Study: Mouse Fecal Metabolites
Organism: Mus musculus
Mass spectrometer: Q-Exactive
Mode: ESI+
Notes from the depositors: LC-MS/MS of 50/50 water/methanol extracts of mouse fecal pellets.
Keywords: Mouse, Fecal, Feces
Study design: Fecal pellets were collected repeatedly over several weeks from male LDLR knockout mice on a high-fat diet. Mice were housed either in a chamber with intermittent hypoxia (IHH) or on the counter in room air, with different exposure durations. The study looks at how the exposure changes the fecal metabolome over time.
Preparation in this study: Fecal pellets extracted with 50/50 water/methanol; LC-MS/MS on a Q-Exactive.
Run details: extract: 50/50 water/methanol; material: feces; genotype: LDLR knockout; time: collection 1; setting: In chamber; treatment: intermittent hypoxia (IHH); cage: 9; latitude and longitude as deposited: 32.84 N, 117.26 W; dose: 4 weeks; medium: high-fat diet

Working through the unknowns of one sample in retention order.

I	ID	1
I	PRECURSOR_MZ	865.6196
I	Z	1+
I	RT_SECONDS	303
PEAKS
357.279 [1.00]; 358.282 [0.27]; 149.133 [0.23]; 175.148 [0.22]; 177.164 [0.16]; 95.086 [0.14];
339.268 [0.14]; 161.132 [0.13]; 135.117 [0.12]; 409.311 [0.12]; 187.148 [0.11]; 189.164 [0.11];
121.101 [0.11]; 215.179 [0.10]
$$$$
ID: Tentative composition C50H86N2NaO8+. This ion alone may not settle the call. (p = 0.75).
Assigned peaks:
- m/z 215.179 C16H23+
- m/z 189.164 C14H21+
- m/z 187.148 C14H19+
- m/z 177.164 C13H21+
- m/z 175.148 C13H19+
- m/z 161.132 C12H17+
- m/z 149.133 C11H17+
- m/z 135.117 C10H15+
- m/z 121.101 C9H13+
- m/z 95.086 C7H11+

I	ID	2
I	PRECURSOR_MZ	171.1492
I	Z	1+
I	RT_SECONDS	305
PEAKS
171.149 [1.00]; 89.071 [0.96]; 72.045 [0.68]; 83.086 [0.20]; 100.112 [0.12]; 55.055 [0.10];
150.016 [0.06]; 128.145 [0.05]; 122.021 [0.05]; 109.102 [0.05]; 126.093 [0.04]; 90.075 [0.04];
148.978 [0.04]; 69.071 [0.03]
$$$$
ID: Ion C9H19N2O+, likely [M+H]+ of C9H18N2O; structure open. (p = 0.87).
Structure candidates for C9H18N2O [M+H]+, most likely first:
- 3-Cyclohexyl-1,1-dimethylurea, CN(C)C(=O)NC1CCCCC1 0.16
- something else 0.84
Assigned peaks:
- m/z 171.149 C9H19N2O+ (precursor)
- m/z 109.102 C8H13+
- m/z 100.112 C6H14N+
- m/z 89.071 C3H9N2O+
- m/z 83.086 C6H11+
- m/z 72.045 C3H6NO+
- m/z 55.055 C4H7+

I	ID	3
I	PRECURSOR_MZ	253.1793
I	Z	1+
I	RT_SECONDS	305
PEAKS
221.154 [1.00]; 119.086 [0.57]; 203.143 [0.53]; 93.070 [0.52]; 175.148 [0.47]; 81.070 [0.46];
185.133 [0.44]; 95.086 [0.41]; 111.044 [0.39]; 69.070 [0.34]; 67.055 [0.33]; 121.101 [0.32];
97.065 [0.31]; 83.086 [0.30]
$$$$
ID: Mass differences fit CH4O to 221.154. Low-mass fragments fit 121.101 C9H13+, 119.086 C9H11+, 95.086 C7H11+, 93.070 C7H9+, 83.086 C6H11+, 81.070 C6H9+, 69.070 C5H9+, 67.055 C5H7+. Formula: undetermined. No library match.

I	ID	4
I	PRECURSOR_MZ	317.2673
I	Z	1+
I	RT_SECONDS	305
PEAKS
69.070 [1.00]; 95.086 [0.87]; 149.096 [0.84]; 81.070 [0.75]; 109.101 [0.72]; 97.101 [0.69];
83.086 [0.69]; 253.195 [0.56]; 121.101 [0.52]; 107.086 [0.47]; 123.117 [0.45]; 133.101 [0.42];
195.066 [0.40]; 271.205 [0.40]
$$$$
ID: Likely 9,10-Dihydroxystearic acid, CCCCCCCCC(O)C(O)CCCCCCCC(=O)O or a close isomer (C18H36O4, [M+H]+). Class: Fatty Acyls. (p = 0.78).
Assigned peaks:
- m/z 149.096 C10H13O+
- m/z 133.101 C10H13+
- m/z 123.117 C9H15+
- m/z 121.101 C9H13+
- m/z 109.101 C8H13+
- m/z 107.086 C8H11+
- m/z 97.101 C7H13+
- m/z 95.086 C7H11+
- m/z 83.086 C6H11+
- m/z 81.070 C6H9+
- m/z 69.070 C5H9+

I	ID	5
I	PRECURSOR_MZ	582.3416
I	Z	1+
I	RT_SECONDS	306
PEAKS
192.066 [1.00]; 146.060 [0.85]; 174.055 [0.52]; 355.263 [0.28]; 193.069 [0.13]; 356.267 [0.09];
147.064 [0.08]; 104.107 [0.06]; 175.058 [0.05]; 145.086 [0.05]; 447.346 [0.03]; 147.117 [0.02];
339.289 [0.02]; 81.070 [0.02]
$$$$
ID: Ion C34H48NO7+, likely [M+H]+ of C34H47NO7; structure open. Class: Steroids and steroid derivatives. This scan alone may not settle the call. (p = 0.91).
Structure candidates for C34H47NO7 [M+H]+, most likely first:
- CC(CCC(=O)O)C1CCC2C3C(O)CC4CC(OC(=O)CC5C(=O)Nc6ccccc65)CCC4(C)C3CC(O)C12C (in silico) 0.15
- something else 0.85
Assigned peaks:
- m/z 355.263 C24H35O2+
- m/z 192.066 C10H10NO3+
- m/z 174.055 C10H8NO2+
- m/z 146.060 C9H8NO+
- m/z 145.086 C7H13O3+
- m/z 104.107 C5H14NO+

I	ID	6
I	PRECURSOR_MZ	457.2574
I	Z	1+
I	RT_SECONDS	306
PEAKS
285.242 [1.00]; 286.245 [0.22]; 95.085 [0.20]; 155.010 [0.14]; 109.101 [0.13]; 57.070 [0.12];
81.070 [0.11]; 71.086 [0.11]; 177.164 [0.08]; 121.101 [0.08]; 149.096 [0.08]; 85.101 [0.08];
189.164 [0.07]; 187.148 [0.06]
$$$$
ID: A weak lead: LPG 14:0, C20H41O9P, [M+H]+. (p = 0.58).
Assigned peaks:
- m/z 285.242 C17H33O3+
- m/z 189.164 C14H21+
- m/z 187.148 C14H19+
- m/z 177.164 C13H21+
- m/z 155.010 C3H8O5P+
- m/z 149.096 C10H13O+
- m/z 121.101 C9H13+
- m/z 109.101 C8H13+
- m/z 95.085 C7H11+
- m/z 85.101 C6H13+
- m/z 81.070 C6H9+
- m/z 71.086 C5H11+
- m/z 57.070 C4H9+

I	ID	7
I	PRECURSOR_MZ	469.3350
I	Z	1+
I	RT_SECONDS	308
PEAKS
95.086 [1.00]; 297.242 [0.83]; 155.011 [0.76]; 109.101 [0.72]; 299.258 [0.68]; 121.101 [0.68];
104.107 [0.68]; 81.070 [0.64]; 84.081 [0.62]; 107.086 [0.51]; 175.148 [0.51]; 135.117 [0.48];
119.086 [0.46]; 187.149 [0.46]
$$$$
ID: Low-mass fragments fit 135.117 C10H15+, 121.101 C9H13+, 119.086 C9H11+, 109.101 C8H13+, 107.086 C8H11+, 104.107 C5H14NO+, 95.086 C7H11+, 84.081 C5H10N+, 81.070 C6H9+. Formula: undetermined. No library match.

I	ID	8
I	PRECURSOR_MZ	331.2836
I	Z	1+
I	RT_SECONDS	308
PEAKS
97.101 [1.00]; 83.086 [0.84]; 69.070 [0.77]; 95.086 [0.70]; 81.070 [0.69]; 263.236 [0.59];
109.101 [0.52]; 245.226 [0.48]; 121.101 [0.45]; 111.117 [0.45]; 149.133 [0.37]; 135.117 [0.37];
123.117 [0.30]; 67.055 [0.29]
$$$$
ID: [M+H]+ of C19H38O4; a weak lead is methyl 10,18-dihydroxyoctadecanoate, COC(=O)CCCCCCCCC(O)CCCCCCCCO or something close to it. Class: Fatty Acyls. (p = 0.51).
Structure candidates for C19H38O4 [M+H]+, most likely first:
- methyl 9,18-dihydroxyoctadecanoate, COC(=O)CCCCCCCC(O)CCCCCCCCCO 0.18
- methyl 10,18-dihydroxyoctadecanoate, COC(=O)CCCCCCCCC(O)CCCCCCCCO 0.16
- methyl 9,10-dihydroxyoctadecanoate, CCCCCCCCC(O)C(O)CCCCCCCC(=O)OC 0.04
- something else 0.62
Assigned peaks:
- m/z 263.236 C18H31O+
- m/z 245.226 C18H29+
- m/z 149.133 C11H17+
- m/z 135.117 C10H15+
- m/z 123.117 C9H15+
- m/z 121.101 C9H13+
- m/z 111.117 C8H15+
- m/z 109.101 C8H13+
- m/z 97.101 C7H13+
- m/z 95.086 C7H11+
- m/z 83.086 C6H11+
- m/z 81.070 C6H9+
- m/z 69.070 C5H9+
- m/z 67.055 C5H7+

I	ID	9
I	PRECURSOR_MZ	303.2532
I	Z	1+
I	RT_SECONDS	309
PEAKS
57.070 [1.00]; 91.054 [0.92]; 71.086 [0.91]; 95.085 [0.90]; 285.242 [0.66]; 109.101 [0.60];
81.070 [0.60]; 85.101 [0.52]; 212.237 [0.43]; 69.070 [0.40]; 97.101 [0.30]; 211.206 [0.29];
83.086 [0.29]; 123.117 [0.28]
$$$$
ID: Ion C17H35O4+, likely [M+H]+ of C17H34O4; structure open. Class: Glycerolipids. (p = 0.98).
Assigned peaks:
- m/z 285.242 C17H33O3+
- m/z 211.206 C14H27O+
- m/z 123.117 C9H15+
- m/z 109.101 C8H13+
- m/z 97.101 C7H13+
- m/z 95.085 C7H11+
- m/z 91.054 C7H7+
- m/z 85.101 C6H13+
- m/z 83.086 C6H11+
- m/z 81.070 C6H9+
- m/z 71.086 C5H11+
- m/z 69.070 C5H9+
- m/z 57.070 C4H9+

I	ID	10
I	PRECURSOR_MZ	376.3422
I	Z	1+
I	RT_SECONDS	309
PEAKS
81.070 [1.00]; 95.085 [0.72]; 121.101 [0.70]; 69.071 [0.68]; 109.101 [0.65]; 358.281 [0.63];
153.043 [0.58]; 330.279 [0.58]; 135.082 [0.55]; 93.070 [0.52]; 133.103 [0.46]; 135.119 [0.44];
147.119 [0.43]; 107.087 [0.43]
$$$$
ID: Tentative composition C21H46NO4+. This spectrum alone may not be enough to confirm it. (p = 0.60).
Assigned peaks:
- m/z 121.101 C9H13+
- m/z 109.101 C8H13+
- m/z 107.087 C8H11+
- m/z 95.085 C7H11+
- m/z 93.070 C7H9+
- m/z 81.070 C6H9+
- m/z 69.071 C5H9+

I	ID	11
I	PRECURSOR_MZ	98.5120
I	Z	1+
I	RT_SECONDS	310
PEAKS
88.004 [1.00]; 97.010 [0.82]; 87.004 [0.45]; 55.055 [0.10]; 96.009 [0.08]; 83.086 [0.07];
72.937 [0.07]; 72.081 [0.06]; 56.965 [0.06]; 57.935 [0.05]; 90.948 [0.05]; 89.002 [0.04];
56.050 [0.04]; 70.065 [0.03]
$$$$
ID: Formula: undetermined. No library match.

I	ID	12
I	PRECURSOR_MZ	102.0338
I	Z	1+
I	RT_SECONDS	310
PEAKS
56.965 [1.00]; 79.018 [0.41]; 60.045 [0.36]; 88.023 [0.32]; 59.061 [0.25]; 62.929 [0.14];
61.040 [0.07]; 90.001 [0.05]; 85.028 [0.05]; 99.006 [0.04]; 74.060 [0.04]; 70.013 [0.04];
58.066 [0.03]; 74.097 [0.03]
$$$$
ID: Formula: undetermined. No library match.

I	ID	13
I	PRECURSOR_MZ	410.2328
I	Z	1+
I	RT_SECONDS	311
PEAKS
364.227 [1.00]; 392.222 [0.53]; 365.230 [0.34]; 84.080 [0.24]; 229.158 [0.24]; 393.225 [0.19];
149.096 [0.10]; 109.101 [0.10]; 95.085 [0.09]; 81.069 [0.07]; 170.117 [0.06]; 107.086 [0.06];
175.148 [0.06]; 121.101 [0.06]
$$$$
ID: Tentative composition C25H32NO4+. (p = 0.50).
Assigned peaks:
- m/z 392.222 C25H30NO3+
- m/z 364.227 C24H30NO2+
- m/z 229.158 C16H21O+
- m/z 175.148 C13H19+
- m/z 170.117 C9H16NO2+
- m/z 149.096 C10H13O+
- m/z 121.101 C9H13+
- m/z 109.101 C8H13+
- m/z 107.086 C8H11+
- m/z 95.085 C7H11+
- m/z 84.080 C5H10N+
- m/z 81.069 C6H9+

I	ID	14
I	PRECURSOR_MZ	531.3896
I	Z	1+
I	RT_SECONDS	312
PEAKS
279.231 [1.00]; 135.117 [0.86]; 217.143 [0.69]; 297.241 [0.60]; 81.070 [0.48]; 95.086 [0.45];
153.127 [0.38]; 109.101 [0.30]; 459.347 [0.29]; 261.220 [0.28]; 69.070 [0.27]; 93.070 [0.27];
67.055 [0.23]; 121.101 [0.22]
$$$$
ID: Ion C29H55O8+, likely [M+H]+ of C29H54O8; structure open. (p = 0.71).
Assigned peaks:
- m/z 459.347 C29H47O4+
- m/z 297.241 C18H33O3+
- m/z 279.231 C18H31O2+
- m/z 261.220 C18H29O+
- m/z 217.143 C11H21O4+
- m/z 153.127 C10H17O+
- m/z 135.117 C10H15+
- m/z 121.101 C9H13+
- m/z 109.101 C8H13+
- m/z 95.086 C7H11+
- m/z 93.070 C7H9+
- m/z 81.070 C6H9+
- m/z 69.070 C5H9+
- m/z 67.055 C5H7+

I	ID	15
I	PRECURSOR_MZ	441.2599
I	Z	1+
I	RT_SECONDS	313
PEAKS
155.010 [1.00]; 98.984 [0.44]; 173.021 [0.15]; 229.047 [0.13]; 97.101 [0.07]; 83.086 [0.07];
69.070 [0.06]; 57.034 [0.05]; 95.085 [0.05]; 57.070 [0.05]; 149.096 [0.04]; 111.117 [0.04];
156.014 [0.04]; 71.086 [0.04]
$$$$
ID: A weak lead: LPG O-14:1, C20H41O8P, [M+H]+. (p = 0.63).
Assigned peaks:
- m/z 229.047 C6H14O7P+
- m/z 173.021 C3H10O6P+
- m/z 155.010 C3H8O5P+
- m/z 149.096 C10H13O+
- m/z 98.984 H4O4P+
- m/z 97.101 C7H13+
- m/z 95.085 C7H11+
- m/z 83.086 C6H11+
- m/z 69.070 C5H9+
- m/z 57.070 C4H9+
- m/z 57.034 C3H5O+

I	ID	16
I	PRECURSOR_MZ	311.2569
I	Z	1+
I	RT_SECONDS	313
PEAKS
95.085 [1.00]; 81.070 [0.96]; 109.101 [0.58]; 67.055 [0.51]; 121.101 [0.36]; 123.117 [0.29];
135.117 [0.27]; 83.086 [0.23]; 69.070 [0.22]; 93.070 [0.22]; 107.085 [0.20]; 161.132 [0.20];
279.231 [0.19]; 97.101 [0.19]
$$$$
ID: Ion formula C19H35O3+; adduct and structure open. This scan alone may not settle the call. (p = 0.98).
Assigned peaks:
- m/z 279.231 C18H31O2+
- m/z 161.132 C12H17+
- m/z 135.117 C10H15+
- m/z 123.117 C9H15+
- m/z 121.101 C9H13+
- m/z 109.101 C8H13+
- m/z 107.085 C8H11+
- m/z 97.101 C7H13+
- m/z 95.085 C7H11+
- m/z 93.070 C7H9+
- m/z 83.086 C6H11+
- m/z 81.070 C6H9+
- m/z 69.070 C5H9+
- m/z 67.055 C5H7+

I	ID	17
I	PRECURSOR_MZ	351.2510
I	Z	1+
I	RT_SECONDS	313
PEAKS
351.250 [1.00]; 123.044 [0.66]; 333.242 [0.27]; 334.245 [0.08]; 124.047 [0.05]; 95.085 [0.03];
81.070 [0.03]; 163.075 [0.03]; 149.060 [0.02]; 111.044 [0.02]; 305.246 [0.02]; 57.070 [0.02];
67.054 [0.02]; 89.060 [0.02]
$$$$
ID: Mass differences fit H2O to 333.242. Candidate ion formulas, none certain: C21H35O4+ (score 0.76, explains 85%); C19H36NaO4+ (score 0.11, explains 85%). Assuming C21H35O4+: fragment formulas: 333.242 C21H33O3+, 163.075 C10H11O2+, 123.044 C7H7O2+, 95.085 C7H11+, 81.070 C6H9+. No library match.

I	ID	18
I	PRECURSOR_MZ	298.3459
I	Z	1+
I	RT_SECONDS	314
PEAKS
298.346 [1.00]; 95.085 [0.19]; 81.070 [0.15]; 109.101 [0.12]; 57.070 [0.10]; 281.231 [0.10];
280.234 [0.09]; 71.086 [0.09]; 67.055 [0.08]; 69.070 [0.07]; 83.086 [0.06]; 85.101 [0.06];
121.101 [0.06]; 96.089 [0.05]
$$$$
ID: Ion formula C20H44N+; adduct and structure open. This scan alone may not settle the call.

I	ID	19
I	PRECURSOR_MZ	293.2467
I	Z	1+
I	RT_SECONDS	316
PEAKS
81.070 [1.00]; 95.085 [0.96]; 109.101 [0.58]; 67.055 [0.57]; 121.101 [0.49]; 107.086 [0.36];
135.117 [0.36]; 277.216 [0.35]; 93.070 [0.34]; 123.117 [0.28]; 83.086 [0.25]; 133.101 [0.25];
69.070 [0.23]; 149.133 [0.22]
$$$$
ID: A weak lead: FA 18:3 methyl ester, C19H32O2, [M+H]+. (p = 0.57).
Assigned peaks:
- m/z 277.216 C18H29O2+
- m/z 149.133 C11H17+
- m/z 135.117 C10H15+
- m/z 133.101 C10H13+
- m/z 123.117 C9H15+
- m/z 121.101 C9H13+
- m/z 109.101 C8H13+
- m/z 107.086 C8H11+
- m/z 95.085 C7H11+
- m/z 93.070 C7H9+
- m/z 83.086 C6H11+
- m/z 81.070 C6H9+
- m/z 69.070 C5H9+
- m/z 67.055 C5H7+

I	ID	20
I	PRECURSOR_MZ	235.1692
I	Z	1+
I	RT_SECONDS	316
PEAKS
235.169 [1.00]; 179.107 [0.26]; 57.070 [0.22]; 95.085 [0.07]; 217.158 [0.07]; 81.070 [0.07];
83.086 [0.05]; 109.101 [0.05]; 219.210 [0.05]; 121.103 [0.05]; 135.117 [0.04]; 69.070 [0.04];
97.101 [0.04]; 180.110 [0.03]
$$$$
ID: Ion C15H23O2+, likely [M+H]+ of C15H22O2; structure open. This scan alone may not settle the call. (p = 0.89).
Structure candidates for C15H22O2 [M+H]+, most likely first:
- 3,5-Di-tert-butylsalicylaldehyde, CC(C)(C)c1cc(C=O)c(O)c(C(C)(C)C)c1 0.41
- 3,5-Ditert-butyl-4-hydroxybenzaldehyde, CC(C)(C)c1cc(C=O)cc(C(C)(C)C)c1O 0.24
- 3,5-Di-tert-butylbenzoic acid, CC(C)(C)c1cc(C(=O)O)cc(C(C)(C)C)c1 0.10
- something else 0.25
Assigned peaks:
- m/z 235.169 C15H23O2+ (precursor)
- m/z 217.158 C15H21O+
- m/z 179.107 C11H15O2+
- m/z 135.117 C10H15+
- m/z 109.101 C8H13+
- m/z 97.101 C7H13+
- m/z 95.085 C7H11+
- m/z 83.086 C6H11+
- m/z 81.070 C6H9+
- m/z 69.070 C5H9+
- m/z 57.070 C4H9+

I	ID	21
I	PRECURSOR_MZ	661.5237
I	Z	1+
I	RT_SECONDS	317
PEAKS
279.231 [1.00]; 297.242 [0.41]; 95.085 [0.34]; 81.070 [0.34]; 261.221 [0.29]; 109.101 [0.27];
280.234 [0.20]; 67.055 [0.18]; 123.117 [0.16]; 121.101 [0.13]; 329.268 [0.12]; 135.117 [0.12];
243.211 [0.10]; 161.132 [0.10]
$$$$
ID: Candidate ion formulas, none certain: C37H73O9+ (score 0.55, explains 91%). The first would be C37H72O9 as [M+H]+. Assuming C37H73O9+: fragment formulas: 329.268 C19H37O4+, 297.242 C18H33O3+, 279.231 C18H31O2+, 261.221 C18H29O+, 243.211 C18H27+, 161.132 C12H17+, 135.117 C10H15+, 123.117 C9H15+, 121.101 C9H13+, 109.101 C8H13+, 95.085 C7H11+, 81.070 C6H9+, 67.055 C5H7+. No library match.

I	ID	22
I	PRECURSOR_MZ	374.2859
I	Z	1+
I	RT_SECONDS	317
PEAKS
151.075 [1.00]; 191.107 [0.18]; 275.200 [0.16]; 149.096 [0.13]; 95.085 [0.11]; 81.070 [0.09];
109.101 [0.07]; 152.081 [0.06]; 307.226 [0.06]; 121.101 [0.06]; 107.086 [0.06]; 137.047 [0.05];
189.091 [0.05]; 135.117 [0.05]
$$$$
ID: Tentative composition C18H41NNaO5+. This ion alone may not settle the call.

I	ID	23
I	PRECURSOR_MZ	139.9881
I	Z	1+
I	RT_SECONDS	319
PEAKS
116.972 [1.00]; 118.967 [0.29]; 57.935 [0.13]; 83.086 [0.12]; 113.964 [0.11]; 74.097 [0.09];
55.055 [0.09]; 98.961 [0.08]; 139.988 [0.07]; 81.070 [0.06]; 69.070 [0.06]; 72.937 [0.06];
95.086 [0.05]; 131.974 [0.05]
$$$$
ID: Likely inorganic or metal-containing ion. (p = 0.80)

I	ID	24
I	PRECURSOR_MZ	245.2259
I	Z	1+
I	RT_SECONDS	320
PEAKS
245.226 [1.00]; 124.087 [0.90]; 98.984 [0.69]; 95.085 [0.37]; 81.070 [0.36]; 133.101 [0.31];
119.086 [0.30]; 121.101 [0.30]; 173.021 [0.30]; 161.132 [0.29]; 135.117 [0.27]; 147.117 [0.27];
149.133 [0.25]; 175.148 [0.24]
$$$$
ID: Ion formula C18H29+; adduct and structure open. (p = 0.97).
Assigned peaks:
- m/z 245.226 C18H29+ (precursor)
- m/z 175.148 C13H19+
- m/z 161.132 C12H17+
- m/z 149.133 C11H17+
- m/z 147.117 C11H15+
- m/z 135.117 C10H15+
- m/z 133.101 C10H13+
- m/z 121.101 C9H13+
- m/z 119.086 C9H11+
- m/z 95.085 C7H11+
- m/z 81.070 C6H9+

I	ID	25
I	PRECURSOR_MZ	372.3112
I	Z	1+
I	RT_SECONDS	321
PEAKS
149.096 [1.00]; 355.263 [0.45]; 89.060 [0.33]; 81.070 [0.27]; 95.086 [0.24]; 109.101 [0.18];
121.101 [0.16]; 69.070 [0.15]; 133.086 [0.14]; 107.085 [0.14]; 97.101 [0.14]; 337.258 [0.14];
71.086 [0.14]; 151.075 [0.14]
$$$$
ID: Ion C21H42NO4+, likely [M+NH4]+ of C21H38O4; structure open. (p = 0.72).
Structure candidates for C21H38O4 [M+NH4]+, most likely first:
- Rioprostil, CCCCC(C)(O)CC=CC1C(O)CC(=O)C1CCCCCCCO 0.11
- methyl (Z)-11-acetyloxyoctadec-9-enoate, CCCCCCCC(C=CCCCCCCCC(=O)OC)OC(C)=O 0.04
- something else 0.85
Assigned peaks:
- m/z 151.075 C9H11O2+
- m/z 149.096 C10H13O+
- m/z 121.101 C9H13+
- m/z 109.101 C8H13+
- m/z 107.085 C8H11+
- m/z 97.101 C7H13+
- m/z 95.086 C7H11+
- m/z 81.070 C6H9+
- m/z 71.086 C5H11+
- m/z 69.070 C5H9+

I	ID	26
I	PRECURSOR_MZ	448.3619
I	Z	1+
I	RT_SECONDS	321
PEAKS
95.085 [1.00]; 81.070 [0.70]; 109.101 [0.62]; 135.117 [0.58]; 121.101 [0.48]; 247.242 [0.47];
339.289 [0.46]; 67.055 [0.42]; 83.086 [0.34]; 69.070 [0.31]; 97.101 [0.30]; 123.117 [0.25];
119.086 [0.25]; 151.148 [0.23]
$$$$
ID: Tentative composition C24H50NO6+. (p = 0.68).
Assigned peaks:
- m/z 339.289 C21H39O3+
- m/z 151.148 C11H19+
- m/z 135.117 C10H15+
- m/z 123.117 C9H15+
- m/z 121.101 C9H13+
- m/z 119.086 C9H11+
- m/z 109.101 C8H13+
- m/z 97.101 C7H13+
- m/z 95.085 C7H11+
- m/z 83.086 C6H11+
- m/z 81.070 C6H9+
- m/z 69.070 C5H9+
- m/z 67.055 C5H7+

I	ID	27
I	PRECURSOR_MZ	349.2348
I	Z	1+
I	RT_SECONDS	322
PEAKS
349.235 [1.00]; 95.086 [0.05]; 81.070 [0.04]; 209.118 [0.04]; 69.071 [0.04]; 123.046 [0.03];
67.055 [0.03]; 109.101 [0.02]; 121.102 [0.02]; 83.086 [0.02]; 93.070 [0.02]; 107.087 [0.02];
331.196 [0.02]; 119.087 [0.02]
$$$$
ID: Ion C19H34NaO4+, likely [M+Na]+ of C19H34O4; structure open. (p = 0.76).
Assigned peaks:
- m/z 349.235 C19H34NaO4+ (precursor)
- m/z 209.118 C12H17O3+
- m/z 121.102 C9H13+
- m/z 109.101 C8H13+
- m/z 107.087 C8H11+
- m/z 95.086 C7H11+
- m/z 93.070 C7H9+
- m/z 83.086 C6H11+
- m/z 81.070 C6H9+
- m/z 69.071 C5H9+
- m/z 67.055 C5H7+

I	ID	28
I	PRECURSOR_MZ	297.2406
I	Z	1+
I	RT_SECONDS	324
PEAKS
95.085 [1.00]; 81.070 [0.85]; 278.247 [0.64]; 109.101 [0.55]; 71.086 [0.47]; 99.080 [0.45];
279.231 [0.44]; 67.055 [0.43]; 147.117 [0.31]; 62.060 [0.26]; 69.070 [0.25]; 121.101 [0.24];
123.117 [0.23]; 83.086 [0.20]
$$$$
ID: Tentative composition C18H33O3+. (p = 0.84).
Assigned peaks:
- m/z 279.231 C18H31O2+
- m/z 147.117 C11H15+
- m/z 123.117 C9H15+
- m/z 121.101 C9H13+
- m/z 109.101 C8H13+
- m/z 99.080 C6H11O+
- m/z 95.085 C7H11+
- m/z 83.086 C6H11+
- m/z 81.070 C6H9+
- m/z 71.086 C5H11+
- m/z 69.070 C5H9+
- m/z 67.055 C5H7+

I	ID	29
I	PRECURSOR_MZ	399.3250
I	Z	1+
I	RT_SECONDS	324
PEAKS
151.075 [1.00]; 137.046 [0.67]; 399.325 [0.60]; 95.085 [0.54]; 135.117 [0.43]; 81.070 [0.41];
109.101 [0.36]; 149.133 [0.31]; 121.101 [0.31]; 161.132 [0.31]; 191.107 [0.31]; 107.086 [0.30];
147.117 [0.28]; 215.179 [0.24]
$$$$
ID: Tentative composition C27H43O2+. This scan alone may not settle the call. (p = 0.78).
Assigned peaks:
- m/z 399.325 C27H43O2+ (precursor)
- m/z 215.179 C16H23+
- m/z 191.107 C12H15O2+
- m/z 161.132 C12H17+
- m/z 151.075 C9H11O2+
- m/z 149.133 C11H17+
- m/z 147.117 C11H15+
- m/z 135.117 C10H15+
- m/z 121.101 C9H13+
- m/z 109.101 C8H13+
- m/z 107.086 C8H11+
- m/z 95.085 C7H11+
- m/z 81.070 C6H9+
